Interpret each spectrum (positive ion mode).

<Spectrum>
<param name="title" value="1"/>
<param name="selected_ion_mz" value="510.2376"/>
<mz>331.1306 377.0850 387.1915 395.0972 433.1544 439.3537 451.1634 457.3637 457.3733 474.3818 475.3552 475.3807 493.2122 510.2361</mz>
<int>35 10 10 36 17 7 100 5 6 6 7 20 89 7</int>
<assignment>"" "" "" "" "C19H31O7P2+ (loss of C3H11NO)" "" "C19H33O8P2+ (loss of C3H9N)" "" "" "" "" "" "C22H39O8P2+ (loss of NH3)" "C22H42NO8P2+ (precursor)"</assignment>
</Spectrum>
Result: Ion C22H42NO8P2+, likely [M+NH4]+ of C22H38O8P2; structure open. A better scan would help confirm this. Observed at 55 s.

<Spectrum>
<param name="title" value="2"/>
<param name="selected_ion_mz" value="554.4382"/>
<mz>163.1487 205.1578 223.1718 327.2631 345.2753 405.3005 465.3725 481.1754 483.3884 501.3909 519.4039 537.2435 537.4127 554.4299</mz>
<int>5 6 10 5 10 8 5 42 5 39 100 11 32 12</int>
<assignment>"C12H19+" "C14H21O+" "" "" "" "" "C32H49O2+ (loss of H11NO4)" "" "" "" "C32H55O5+ (loss of H2O + NH3)" "" "C32H57O6+ (loss of NH3)" ""</assignment>
</Spectrum>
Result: Tentative composition C32H60NO6+. Observed at 55 s.

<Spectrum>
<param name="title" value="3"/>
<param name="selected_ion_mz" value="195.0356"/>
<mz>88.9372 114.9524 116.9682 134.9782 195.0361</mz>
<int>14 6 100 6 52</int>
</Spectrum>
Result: Likely inorganic or metal-containing ion. Observed at 56 s.

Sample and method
Source: Homo sapiens
Method: positive mode QTOF
Material: fasted plasma
Clinical group: healthy control
Study: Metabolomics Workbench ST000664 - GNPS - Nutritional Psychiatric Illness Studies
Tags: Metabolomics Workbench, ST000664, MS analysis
